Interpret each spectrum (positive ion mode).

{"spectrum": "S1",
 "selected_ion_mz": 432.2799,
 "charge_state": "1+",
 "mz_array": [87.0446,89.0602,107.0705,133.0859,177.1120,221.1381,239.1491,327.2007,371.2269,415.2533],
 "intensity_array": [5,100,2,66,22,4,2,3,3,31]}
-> Likely Nonaethylene glycol, OCCOCCOCCOCCOCCOCCOCCOCCOCCO (C18H38O10, [M+NH4]+). Likely class: Organooxygen compounds. It comes off at 3.1 min.
Fragment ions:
87.0446 = C4H7O2+
89.0602 = C4H9O2+ (piece *CCOCCO)
133.0859 = C6H13O3+ (piece *CCOCCOCCO)
177.1120 = C8H17O4+ (piece *CCOCCOCCOCCO)
221.1381 = C10H21O5+ (piece *CCOCCOCCOCCOCCO)
415.2533 = C18H39O10+ (NH3 lost)
Structure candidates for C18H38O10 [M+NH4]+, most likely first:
Nonaethylene glycol, OCCOCCOCCOCCOCCOCCOCCOCCOCCO 88%
other 12%

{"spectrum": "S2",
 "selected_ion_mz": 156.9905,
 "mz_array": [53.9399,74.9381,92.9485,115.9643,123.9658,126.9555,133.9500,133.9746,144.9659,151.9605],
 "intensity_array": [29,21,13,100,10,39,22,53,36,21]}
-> Likely inorganic or metal-containing ion. It comes off at 3.1 min.

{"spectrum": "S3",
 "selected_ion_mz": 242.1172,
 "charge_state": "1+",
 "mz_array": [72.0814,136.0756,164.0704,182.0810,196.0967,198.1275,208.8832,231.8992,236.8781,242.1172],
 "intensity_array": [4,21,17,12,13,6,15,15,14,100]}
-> Ion formula probably C15H16NO2+. It comes off at 3.1 min.

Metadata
Source given for the study: environmental samples
MS platform: QExactive+
Study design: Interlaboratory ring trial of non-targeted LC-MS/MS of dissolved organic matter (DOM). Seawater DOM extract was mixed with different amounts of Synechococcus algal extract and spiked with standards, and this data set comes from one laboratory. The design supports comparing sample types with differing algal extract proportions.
Material: seawater DOM extract (SPE PPL) mixed with algal extract
Treatment: algal extract only
Data set: DOM LCMS Interlab Ring Trial - Lab 9
